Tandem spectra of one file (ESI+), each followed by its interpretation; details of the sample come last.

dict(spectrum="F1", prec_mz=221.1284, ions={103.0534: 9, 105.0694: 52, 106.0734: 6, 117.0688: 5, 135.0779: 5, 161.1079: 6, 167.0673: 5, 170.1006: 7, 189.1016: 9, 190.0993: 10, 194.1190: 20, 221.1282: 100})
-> C12H17N2O2+; most likely C12H16N2O2 as [M+H]+. No structure assigned. tR 155 s.
Peak assignments: 103.0534 C8H7+ (loss of C4H10N2O2); 105.0694 C8H9+ (loss of C4H8N2O2); 117.0688 C9H9+ (loss of C3H8N2O2); 161.1079 C10H13N2+ (loss of C2H4O2); 189.1016 C11H13N2O+ (loss of CH4O); 221.1282 C12H17N2O2+ precursor

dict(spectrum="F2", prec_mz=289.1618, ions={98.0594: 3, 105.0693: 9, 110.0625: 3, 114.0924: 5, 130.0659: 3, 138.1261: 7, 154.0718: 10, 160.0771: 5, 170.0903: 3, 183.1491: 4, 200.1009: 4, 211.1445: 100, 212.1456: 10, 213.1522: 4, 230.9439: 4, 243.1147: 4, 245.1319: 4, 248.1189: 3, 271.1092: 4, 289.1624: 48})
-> Low-mass fragments fit 105.0693 C8H9+. tR 159 s.

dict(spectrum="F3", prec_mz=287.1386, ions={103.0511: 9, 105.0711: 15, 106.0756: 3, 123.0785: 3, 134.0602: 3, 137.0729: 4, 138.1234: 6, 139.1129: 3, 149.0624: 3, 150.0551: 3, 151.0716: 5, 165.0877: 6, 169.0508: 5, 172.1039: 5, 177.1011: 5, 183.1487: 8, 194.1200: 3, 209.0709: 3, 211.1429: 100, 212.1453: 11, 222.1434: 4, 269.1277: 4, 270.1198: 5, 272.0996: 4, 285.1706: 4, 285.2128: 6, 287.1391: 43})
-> Tentative composition C16H19N2O3+. This scan alone may not settle the call. tR 162 s.

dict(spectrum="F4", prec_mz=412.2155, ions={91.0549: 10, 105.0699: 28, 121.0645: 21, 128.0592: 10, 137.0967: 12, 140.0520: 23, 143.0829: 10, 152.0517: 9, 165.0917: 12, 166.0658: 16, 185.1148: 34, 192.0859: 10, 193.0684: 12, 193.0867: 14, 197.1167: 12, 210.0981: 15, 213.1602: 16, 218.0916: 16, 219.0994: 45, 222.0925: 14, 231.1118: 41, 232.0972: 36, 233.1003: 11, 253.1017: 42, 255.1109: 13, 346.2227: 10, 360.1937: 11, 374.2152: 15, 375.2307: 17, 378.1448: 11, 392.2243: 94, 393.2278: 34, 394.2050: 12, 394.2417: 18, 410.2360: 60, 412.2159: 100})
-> Mass differences fit H2O to 394.2050. Low-mass fragments fit 137.0967 C9H13O+, 105.0699 C8H9+, 91.0549 C7H7+. tR 167 s.

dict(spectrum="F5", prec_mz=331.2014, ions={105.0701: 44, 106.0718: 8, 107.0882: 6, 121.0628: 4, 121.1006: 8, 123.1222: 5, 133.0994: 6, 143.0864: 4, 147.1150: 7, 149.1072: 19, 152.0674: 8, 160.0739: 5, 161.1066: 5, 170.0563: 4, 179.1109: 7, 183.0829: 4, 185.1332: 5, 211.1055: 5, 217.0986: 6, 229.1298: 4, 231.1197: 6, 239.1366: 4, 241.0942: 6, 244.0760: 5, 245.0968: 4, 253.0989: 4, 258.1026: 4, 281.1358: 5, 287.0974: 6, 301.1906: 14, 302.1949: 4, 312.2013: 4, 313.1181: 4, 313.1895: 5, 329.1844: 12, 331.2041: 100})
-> Mass differences fit H2O to 313.1895, CH2O to 301.1906. Low-mass fragments fit 161.1066 C10H13N2+, 149.1072 C9H13N2+, 143.0864 C11H11+, 121.1006 C9H13+, 105.0701 C8H9+. tR 170 s.

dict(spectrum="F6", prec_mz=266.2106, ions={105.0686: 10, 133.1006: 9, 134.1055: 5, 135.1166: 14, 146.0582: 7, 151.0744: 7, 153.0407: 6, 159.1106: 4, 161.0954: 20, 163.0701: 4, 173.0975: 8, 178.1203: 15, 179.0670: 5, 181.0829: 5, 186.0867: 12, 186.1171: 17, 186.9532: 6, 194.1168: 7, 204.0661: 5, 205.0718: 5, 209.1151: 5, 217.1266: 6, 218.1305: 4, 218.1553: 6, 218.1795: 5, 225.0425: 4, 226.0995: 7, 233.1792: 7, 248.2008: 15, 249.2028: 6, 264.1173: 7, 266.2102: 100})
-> Mass differences fit H2O to 248.2008. Low-mass fragments fit 135.1166 C10H15+, 133.1006 C10H13+. tR 171 s.

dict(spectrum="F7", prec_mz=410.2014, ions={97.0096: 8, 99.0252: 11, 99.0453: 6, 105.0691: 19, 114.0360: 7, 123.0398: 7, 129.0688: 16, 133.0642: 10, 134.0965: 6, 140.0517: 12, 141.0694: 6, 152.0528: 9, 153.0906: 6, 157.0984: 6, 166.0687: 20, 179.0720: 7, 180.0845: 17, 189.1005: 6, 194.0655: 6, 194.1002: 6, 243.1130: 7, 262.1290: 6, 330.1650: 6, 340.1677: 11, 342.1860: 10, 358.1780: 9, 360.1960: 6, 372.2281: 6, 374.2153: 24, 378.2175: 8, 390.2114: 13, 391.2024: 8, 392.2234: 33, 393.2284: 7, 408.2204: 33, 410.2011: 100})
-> Low-mass fragments fit 141.0694 C11H9+, 134.0965 C9H12N+, 105.0691 C8H9+. tR 176 s.

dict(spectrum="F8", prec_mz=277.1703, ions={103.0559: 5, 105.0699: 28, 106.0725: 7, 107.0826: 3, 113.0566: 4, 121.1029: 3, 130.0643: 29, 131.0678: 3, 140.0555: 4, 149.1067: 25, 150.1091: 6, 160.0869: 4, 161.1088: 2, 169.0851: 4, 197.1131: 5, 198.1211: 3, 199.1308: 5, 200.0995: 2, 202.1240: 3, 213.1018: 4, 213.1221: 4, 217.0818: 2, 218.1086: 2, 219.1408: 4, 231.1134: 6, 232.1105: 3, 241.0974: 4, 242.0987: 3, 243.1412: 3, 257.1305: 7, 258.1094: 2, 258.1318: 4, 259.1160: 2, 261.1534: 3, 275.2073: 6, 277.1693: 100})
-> Tentative composition C19H21N2+. tR 177 s.

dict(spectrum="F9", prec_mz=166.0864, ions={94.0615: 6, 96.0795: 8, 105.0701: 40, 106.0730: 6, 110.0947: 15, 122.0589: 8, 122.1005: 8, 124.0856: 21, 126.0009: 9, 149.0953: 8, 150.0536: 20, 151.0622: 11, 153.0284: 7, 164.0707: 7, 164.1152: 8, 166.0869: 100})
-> C9H12NO2+; most likely C9H11NO2 as [M+H]+. No structure assigned. tR 180 s.

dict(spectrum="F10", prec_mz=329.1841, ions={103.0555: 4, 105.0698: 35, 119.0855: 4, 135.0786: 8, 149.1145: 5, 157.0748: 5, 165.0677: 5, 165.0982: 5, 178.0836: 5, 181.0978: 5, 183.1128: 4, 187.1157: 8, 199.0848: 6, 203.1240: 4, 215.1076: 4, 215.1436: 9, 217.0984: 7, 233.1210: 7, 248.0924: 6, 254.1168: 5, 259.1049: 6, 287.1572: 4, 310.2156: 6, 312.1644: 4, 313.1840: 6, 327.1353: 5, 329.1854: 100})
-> Low-mass fragments fit 119.0855 C9H11+, 105.0698 C8H9+. tR 180 s.

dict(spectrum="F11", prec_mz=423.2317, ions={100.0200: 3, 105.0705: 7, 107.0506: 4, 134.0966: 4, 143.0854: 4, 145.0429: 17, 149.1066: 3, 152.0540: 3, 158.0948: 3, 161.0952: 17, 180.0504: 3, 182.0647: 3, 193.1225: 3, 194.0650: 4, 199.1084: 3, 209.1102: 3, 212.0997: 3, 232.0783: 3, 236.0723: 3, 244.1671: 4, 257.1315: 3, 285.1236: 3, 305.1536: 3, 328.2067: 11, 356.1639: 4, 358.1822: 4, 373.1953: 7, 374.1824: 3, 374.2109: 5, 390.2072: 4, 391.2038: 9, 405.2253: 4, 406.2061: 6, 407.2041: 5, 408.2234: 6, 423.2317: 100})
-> Mass differences fit NH3 to 406.2061, CH4O to 391.2038. Low-mass fragments fit 149.1066 C9H13N2+, 143.0854 C11H11+, 134.0966 C9H12N+, 105.0705 C8H9+. tR 183 s.

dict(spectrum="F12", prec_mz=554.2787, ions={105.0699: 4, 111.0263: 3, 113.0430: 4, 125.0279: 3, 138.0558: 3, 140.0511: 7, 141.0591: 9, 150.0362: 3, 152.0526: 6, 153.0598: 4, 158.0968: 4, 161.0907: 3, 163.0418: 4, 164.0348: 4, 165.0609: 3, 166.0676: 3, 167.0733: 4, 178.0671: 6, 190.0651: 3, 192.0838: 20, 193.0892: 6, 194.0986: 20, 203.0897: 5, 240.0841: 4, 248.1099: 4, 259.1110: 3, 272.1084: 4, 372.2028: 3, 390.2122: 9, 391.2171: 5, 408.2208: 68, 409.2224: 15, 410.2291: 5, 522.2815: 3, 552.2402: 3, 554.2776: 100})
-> Mass differences fit C6H10O4 to 408.2208. Low-mass fragments fit 158.0968 C11H12N+, 105.0699 C8H9+. tR 183 s.

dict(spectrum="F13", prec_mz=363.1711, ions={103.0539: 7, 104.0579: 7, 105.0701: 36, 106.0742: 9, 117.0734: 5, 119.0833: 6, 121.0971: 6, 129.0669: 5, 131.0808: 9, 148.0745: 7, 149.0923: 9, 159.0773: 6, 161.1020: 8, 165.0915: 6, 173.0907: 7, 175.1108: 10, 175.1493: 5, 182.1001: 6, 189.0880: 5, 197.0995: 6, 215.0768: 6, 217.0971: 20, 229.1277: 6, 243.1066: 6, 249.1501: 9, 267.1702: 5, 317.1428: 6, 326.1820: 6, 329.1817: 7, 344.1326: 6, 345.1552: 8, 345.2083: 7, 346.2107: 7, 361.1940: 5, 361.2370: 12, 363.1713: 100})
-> C22H23N2O3+; most likely C22H22N2O3 as [M+H]+. No structure assigned. tR 183 s.
Peak assignments: 103.0539 C8H7+; 105.0701 C8H9+; 121.0971 C4H13N2O2+; 129.0669 C5H9N2O2+; 131.0808 C5H11N2O2+; 148.0745 C9H10NO+; 149.0923 C5H13N2O3+; 159.0773 C6H11N2O3+; 165.0915 C10H13O2+ (loss of C12H10N2O); 175.1108 C12H15O+ (loss of C10H8N2O2); 217.0971 C12H13N2O2+ (loss of C10H10O); 249.1501 C18H19N+•; 317.1428 C21H19NO2+•; 363.1713 C22H23N2O3+ precursor

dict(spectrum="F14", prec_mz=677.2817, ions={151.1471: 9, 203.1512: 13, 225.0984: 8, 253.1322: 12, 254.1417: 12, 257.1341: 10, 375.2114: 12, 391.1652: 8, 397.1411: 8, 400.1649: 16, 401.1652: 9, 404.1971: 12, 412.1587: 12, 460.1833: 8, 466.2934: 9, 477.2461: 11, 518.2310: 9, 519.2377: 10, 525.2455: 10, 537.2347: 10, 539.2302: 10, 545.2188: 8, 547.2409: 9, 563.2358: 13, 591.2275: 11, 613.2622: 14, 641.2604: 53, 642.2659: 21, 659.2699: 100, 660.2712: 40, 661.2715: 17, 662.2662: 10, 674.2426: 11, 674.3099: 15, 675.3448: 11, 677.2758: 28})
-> Mass differences fit H2O to 659.2699, 2 H2O to 641.2604, CH2O2 + H2O to 613.2622. tR 186 s.

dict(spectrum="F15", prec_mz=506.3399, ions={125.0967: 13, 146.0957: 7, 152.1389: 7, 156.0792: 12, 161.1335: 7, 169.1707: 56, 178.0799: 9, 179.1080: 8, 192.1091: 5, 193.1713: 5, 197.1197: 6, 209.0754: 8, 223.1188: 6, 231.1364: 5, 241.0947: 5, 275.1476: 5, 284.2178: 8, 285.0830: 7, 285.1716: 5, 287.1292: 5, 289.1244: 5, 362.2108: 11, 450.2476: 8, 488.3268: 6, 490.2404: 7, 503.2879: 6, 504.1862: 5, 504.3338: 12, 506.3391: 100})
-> Mass differences fit H2O to 488.3268. Low-mass fragments fit 169.1707 C10H21N2+, 146.0957 C10H12N+, 125.0967 C8H13O+. tR 187 s.

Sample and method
Organism or sample type: Cyanobacteria
Instrument: maXis
Project: Cyanobacteria Plate 32 33 34
